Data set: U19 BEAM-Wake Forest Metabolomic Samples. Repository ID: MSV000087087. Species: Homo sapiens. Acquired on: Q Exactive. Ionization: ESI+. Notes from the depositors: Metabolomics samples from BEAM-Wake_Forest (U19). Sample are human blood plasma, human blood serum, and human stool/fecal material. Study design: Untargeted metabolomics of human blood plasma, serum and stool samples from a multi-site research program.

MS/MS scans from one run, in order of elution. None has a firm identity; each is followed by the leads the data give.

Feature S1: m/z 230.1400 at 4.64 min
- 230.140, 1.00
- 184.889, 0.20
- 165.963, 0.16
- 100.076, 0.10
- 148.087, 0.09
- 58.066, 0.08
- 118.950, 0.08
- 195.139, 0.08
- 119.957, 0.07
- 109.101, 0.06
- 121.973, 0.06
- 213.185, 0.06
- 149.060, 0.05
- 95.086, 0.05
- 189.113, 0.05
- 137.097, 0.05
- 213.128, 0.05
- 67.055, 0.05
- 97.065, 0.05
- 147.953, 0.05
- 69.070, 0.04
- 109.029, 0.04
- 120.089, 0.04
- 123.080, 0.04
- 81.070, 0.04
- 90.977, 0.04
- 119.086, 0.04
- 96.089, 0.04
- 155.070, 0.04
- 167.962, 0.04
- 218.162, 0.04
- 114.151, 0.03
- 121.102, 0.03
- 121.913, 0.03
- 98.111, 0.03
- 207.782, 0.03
Ion formula probably C12H16N5+. This spectrum alone may not be enough to confirm it.

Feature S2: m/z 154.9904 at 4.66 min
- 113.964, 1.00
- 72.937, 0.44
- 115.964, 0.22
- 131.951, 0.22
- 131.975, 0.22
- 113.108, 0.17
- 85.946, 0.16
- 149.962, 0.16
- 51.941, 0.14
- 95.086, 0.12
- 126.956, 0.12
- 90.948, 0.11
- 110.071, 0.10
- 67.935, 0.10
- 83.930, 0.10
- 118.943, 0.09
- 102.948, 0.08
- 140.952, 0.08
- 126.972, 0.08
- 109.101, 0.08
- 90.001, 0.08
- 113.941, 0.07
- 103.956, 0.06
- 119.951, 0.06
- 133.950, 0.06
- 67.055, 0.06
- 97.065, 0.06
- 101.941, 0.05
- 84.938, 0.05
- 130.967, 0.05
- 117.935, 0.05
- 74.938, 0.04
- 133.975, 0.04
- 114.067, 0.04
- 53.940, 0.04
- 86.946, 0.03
Reads as inorganic or metal-containing ion.

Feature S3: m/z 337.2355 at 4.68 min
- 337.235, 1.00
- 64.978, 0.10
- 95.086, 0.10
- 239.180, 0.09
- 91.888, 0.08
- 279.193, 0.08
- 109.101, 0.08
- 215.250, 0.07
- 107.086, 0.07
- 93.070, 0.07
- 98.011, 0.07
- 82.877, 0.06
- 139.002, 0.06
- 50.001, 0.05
Ion formula probably C18H34NaO4+. A better scan would help confirm this.

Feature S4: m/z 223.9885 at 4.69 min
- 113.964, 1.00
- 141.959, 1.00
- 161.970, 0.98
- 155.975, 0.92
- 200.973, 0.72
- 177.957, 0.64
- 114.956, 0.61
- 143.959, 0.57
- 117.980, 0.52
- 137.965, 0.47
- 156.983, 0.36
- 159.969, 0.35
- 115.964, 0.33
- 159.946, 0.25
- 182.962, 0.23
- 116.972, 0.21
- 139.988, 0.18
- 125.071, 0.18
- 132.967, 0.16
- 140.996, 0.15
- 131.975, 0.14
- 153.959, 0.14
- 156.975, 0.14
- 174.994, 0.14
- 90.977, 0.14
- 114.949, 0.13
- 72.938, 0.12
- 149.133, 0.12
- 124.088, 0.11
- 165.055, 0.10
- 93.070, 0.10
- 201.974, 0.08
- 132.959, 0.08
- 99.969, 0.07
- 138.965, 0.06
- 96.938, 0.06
Reads as inorganic or metal-containing ion.

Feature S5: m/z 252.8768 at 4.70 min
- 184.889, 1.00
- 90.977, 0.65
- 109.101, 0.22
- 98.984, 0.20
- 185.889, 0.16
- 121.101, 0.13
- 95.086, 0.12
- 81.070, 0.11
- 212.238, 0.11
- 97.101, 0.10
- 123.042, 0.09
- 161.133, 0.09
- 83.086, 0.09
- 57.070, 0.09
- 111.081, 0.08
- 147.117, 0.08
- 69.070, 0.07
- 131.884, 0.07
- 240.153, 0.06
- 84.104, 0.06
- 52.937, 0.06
Reads as inorganic or metal-containing ion. A better scan would help confirm this.

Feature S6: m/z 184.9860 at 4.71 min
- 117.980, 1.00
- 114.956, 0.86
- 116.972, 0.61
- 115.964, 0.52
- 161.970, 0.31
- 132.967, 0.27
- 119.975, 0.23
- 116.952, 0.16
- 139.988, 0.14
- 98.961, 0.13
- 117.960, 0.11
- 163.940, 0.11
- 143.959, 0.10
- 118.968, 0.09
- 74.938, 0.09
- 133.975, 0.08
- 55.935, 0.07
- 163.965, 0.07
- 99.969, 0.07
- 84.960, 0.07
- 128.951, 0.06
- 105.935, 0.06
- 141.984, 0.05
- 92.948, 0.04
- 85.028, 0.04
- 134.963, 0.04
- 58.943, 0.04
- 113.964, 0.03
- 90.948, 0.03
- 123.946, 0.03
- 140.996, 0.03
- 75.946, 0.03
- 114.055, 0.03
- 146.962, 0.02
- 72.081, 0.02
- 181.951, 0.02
Reads as inorganic or metal-containing ion.

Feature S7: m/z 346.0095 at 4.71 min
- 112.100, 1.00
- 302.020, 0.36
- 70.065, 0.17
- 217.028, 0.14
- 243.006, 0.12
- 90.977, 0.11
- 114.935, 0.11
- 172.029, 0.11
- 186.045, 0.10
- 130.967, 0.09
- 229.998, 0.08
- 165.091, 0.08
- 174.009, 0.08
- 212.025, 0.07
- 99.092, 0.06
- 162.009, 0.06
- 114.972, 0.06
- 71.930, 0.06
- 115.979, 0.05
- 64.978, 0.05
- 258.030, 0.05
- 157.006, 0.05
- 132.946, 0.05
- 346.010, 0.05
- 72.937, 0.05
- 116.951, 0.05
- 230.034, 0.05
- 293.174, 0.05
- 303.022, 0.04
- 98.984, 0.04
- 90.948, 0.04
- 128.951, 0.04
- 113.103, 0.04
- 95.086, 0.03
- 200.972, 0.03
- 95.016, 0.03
Reads as iron adduct ion (FeC10H14N2O8+). A better scan would help confirm this.

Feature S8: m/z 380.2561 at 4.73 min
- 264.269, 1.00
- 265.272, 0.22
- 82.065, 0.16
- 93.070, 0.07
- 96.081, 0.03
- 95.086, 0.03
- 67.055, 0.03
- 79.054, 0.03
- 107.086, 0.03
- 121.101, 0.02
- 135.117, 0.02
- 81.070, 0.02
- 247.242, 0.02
Likely the lipid SPBP 18:1;O2 (C18H38NO5P, [M+H]+). Much of the strong signal is not assigned to this ion.

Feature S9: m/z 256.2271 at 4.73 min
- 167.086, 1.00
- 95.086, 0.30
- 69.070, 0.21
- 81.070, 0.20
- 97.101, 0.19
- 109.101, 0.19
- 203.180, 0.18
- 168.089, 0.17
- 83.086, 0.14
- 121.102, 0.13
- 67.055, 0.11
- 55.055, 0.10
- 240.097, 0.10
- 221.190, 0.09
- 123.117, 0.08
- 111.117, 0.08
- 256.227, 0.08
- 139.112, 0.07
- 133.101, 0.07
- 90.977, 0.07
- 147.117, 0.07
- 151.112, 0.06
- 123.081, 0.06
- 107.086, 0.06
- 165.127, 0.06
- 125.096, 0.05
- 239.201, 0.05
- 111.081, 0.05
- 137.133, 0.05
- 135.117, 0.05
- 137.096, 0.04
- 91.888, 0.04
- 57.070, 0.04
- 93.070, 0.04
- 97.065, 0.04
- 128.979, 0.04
Ion C15H30NO2+, likely [M+NH4]+ of C15H26O2; structure open. A better scan would help confirm this.
Annotated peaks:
- 256.227: precursor
- 239.201: C15H27O2+ (NH3 lost)
- 221.190: C15H25O+ (H2O + NH3 lost)
- 203.180: C15H23+ (2 H2O + NH3 lost)
- 139.112: C9H15O+
- 137.133: C10H17+
- 137.096: C9H13O+
- 135.117: C10H15+
- 133.101: C10H13+
- 125.096: C8H13O+
- 123.117: C9H15+
- 123.081: C8H11O+
- 121.102: C9H13+
- 111.117: C8H15+
- 111.081: C7H11O+
- 109.101: C8H13+
- 107.086: C8H11+
- 97.101: C7H13+
- 97.065: C6H9O+
- 95.086: C7H11+
- 93.070: C7H9+
- 83.086: C6H11+
- 81.070: C6H9+
- 69.070: C5H9+
- 67.055: C5H7+
- 57.070: C4H9+
- 55.055: C4H7+

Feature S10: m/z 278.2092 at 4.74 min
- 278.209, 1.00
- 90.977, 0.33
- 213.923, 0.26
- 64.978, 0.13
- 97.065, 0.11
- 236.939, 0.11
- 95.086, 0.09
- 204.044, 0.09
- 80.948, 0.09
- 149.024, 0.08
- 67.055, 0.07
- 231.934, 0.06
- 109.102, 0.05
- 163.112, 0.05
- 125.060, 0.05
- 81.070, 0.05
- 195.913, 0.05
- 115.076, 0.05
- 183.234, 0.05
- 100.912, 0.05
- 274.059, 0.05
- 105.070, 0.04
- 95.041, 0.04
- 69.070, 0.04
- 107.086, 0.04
The ion is C15H29NNaO2+. Another ion of the same compound would help confirm this.

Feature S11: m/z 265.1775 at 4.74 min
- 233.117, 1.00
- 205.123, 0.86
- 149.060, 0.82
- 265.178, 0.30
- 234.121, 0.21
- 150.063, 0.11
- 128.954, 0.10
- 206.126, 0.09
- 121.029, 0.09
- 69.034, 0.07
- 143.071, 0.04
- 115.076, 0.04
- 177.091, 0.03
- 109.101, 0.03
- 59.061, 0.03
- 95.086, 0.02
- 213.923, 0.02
The ion is C14H26NaO3+. Another ion of the same compound would help confirm this. Much of the strong signal is not assigned to this ion.

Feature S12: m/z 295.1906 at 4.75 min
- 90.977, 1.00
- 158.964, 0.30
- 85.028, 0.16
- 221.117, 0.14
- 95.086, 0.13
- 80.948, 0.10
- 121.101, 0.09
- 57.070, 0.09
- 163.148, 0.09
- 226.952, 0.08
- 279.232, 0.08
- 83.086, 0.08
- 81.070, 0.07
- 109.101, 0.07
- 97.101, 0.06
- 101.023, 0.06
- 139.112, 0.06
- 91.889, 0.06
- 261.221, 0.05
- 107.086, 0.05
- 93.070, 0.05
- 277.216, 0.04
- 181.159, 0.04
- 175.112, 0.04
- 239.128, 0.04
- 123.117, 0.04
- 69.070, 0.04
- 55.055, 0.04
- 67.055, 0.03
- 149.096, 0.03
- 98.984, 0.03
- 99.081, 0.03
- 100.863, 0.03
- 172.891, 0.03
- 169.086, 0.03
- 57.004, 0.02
The ion is C17H27O4+. A better scan would help confirm this. Much of the strong signal is not assigned to this ion.

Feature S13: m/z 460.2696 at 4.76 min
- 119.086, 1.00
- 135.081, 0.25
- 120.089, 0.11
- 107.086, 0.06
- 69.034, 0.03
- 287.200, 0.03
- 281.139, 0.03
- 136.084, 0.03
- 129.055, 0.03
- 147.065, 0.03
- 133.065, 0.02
Low-mass fragments fit 135.081 C9H11O+, 119.086 C9H11+, 107.086 C8H11+. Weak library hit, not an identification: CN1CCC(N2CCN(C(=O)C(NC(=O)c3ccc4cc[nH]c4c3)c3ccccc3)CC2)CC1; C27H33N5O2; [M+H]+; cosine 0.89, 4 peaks.

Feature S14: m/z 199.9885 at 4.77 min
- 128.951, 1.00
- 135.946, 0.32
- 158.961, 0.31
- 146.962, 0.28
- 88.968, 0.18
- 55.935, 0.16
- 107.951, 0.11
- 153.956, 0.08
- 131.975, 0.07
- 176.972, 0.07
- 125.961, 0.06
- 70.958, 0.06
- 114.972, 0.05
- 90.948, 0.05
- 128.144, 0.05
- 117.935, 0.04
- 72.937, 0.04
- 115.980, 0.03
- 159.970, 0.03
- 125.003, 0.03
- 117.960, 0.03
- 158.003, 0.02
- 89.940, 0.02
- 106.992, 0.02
Reads as inorganic or metal-containing ion.

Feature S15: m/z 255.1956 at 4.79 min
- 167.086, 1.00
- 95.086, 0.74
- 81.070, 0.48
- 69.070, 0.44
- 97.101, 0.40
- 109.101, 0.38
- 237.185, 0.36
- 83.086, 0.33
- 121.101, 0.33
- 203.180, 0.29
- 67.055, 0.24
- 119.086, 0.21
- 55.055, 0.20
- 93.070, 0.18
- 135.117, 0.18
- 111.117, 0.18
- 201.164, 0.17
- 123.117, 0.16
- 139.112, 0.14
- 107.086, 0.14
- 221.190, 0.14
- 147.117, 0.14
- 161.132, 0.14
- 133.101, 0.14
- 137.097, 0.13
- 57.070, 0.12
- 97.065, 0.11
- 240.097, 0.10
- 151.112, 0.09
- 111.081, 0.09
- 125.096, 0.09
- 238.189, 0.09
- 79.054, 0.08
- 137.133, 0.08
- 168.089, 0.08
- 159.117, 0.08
The ion is C15H27O3+.
Annotated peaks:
- 237.185: C15H25O2+ (H2O lost)
- 201.164: C15H21+ (3 H2O lost)
- 161.132: C12H17+ (C3H10O3 lost)
- 159.117: C12H15+ (C3H12O3 lost)
- 151.112: C10H15O+
- 139.112: C9H15O+
- 137.133: C10H17+
- 137.097: C9H13O+
- 135.117: C10H15+
- 133.101: C10H13+
- 125.096: C8H13O+
- 123.117: C9H15+
- 121.101: C9H13+
- 119.086: C9H11+
- 111.117: C8H15+
- 111.081: C7H11O+
- 109.101: C8H13+
- 107.086: C8H11+
- 97.101: C7H13+
- 97.065: C6H9O+
- 95.086: C7H11+
- 93.070: C7H9+
- 83.086: C6H11+
- 81.070: C6H9+
- 79.054: C6H7+
- 69.070: C5H9+
- 67.055: C5H7+
- 57.070: C4H9+
- 55.055: C4H7+

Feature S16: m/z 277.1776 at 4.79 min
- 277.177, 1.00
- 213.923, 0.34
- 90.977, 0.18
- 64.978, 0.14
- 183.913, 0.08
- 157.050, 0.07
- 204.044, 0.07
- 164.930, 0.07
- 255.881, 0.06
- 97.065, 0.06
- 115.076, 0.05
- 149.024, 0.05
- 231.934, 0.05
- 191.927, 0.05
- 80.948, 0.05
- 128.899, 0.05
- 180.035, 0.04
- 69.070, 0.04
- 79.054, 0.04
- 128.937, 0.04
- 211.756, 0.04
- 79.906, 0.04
The ion is C15H26NaO3+. Another ion of the same compound would help confirm this.
